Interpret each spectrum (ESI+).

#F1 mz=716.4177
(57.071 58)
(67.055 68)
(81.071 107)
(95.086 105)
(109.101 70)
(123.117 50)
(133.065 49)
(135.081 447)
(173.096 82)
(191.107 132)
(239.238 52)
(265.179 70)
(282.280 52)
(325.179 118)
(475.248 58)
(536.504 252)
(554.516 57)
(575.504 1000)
Tentative composition C43H58NO8+. This ion alone may not settle the call. Much of the strong signal is not assigned to this ion. Retention time: 7.8 min.

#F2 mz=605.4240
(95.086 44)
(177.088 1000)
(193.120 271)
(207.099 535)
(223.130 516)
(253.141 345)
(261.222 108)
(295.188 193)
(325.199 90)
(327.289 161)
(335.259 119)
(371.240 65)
[M+Na]+ of C30H62O10; a weak lead is Polidocanol, CCCCCCCCCCCCOCCOCCOCCOCCOCCOCCOCCOCCOCCO or something close to it. This ion alone may not settle the call. Retention time: 7.8 min.
Peak assignments: 95.086 C7H11+ | 261.222 C18H29O+ | 327.289 C20H39O3+ | 371.240 C18H36NaO6+

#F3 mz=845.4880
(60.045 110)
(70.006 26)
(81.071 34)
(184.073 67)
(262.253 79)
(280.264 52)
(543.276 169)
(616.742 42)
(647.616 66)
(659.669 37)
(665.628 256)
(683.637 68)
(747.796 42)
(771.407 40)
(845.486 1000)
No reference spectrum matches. Formula: undetermined. By mass alone: 81.071 C6H9+, 60.045 C2H6NO+. Retention time: 7.8 min.

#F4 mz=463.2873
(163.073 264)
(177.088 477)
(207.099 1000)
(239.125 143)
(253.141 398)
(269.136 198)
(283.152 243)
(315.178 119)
Tentative composition C19H39N6O7+. Retention time: 7.8 min.
Peak assignments: 163.073 C6H7N6+ | 177.088 C7H9N6+ | 207.099 C8H11N6O+ | 269.136 C9H21N2O7+ | 283.152 C10H23N2O7+ | 315.178 C12H23N6O4+

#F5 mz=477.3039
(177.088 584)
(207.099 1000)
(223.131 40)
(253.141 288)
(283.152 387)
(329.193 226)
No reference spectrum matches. Formula: undetermined. Retention time: 7.8 min.

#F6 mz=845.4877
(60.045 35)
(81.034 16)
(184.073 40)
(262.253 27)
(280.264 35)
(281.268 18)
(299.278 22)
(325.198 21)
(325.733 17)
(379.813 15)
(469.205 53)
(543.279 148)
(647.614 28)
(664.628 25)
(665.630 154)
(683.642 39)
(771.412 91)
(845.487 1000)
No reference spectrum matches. Formula: undetermined. By mass alone: 81.034 C5H5O+, 60.045 C2H6NO+. Retention time: 7.8 min.

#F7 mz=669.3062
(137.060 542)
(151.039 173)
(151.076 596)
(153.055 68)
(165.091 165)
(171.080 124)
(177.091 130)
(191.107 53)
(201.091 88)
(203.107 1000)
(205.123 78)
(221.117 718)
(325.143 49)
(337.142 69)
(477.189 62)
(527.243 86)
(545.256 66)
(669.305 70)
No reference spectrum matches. Formula candidates: C40H45O9+, score 0.43. By mass alone: 153.055 C8H9O3+. Retention time: 7.8 min.

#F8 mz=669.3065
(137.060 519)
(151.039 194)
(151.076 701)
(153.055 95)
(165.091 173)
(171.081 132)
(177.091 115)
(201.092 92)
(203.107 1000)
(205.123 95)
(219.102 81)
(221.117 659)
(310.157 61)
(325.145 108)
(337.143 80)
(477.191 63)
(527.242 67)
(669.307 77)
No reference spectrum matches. Formula candidates: C40H45O9+, score 0.69. If right, neutral C40H44O9, [M+H]+. If C40H45O9+: main product ions: 527.242 C33H35O6+, 477.191 C28H29O7+, 337.143 C21H21O4+, 325.145 C20H21O4+, 221.117 C13H17O3+, 219.102 C13H15O3+, 205.123 C13H17O2+, 203.107 C13H15O2+, 201.092 C13H13O2+, 177.091 C11H13O2+, 171.081 C12H11O+, 165.091 C10H13O2+, 153.055 C8H9O3+, 151.076 C9H11O2+, 151.039 C8H7O3+, 137.060 C8H9O2+. Retention time: 7.9 min.

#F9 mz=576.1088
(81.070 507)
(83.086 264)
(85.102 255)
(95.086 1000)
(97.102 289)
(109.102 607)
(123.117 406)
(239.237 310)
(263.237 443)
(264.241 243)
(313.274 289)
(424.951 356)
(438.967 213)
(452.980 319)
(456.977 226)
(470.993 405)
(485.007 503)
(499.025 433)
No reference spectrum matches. Formula: undetermined. By mass alone: 123.117 C9H15+, 109.102 C8H13+, 97.102 C7H13+, 95.086 C7H11+, 85.102 C6H13+, 83.086 C6H11+, 81.070 C6H9+. Retention time: 7.9 min.

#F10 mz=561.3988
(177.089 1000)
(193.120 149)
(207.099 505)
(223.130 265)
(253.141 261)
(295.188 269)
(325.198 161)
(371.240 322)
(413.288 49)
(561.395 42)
Tentative composition C28H58NaO9+. This ion alone may not settle the call. Retention time: 7.9 min.
Peak assignments: 371.240 C18H36NaO6+ | 413.288 C21H42NaO6+ | 561.395 precursor

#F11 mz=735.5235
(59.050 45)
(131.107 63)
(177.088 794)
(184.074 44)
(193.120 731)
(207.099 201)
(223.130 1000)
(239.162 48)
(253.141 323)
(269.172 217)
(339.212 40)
Ion C37H76NaO12+, likely [M+Na]+ of C37H76O12; structure open. This ion alone may not settle the call. Retention time: 7.9 min.
Peak assignments: 59.050 C3H7O+ | 131.107 C7H15O2+ | 239.162 C12H24NaO3+ | 269.172 C13H26NaO4+

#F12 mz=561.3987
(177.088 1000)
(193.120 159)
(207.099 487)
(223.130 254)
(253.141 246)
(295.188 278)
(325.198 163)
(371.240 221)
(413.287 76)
Tentative composition C28H58NaO9+. This ion alone may not settle the call. Retention time: 7.9 min.
Peak assignments: 371.240 C18H36NaO6+ | 413.287 C21H42NaO6+

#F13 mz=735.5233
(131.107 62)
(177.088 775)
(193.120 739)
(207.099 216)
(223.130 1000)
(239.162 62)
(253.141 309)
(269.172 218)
Ion C37H76NaO12+, likely [M+Na]+ of C37H76O12; structure open. This ion alone may not settle the call. Retention time: 7.9 min.
Peak assignments: 131.107 C7H15O2+ | 239.162 C12H24NaO3+ | 269.172 C13H26NaO4+

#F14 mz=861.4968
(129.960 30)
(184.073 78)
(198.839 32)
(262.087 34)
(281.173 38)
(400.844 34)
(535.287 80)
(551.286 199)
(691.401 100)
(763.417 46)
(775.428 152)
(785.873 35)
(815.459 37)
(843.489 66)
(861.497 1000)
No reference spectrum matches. Formula: undetermined. Losses from the precursor: H2O to 843.489, C2H6O to 815.459. Retention time: 7.9 min.

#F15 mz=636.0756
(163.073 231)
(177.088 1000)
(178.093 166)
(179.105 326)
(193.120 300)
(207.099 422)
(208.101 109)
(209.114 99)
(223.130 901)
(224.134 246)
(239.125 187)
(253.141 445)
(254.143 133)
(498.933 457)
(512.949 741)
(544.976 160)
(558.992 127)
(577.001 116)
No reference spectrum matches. Formula: undetermined. Losses from the precursor: C3H9N to 577.001. Retention time: 7.9 min.

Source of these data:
Species: Quercus rubra
Instrument: Orbitrap Fusion
Setting: botanical garden, adult live plants
Material: leaf
Project: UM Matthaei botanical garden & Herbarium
Keywords: Plant peptides
Repository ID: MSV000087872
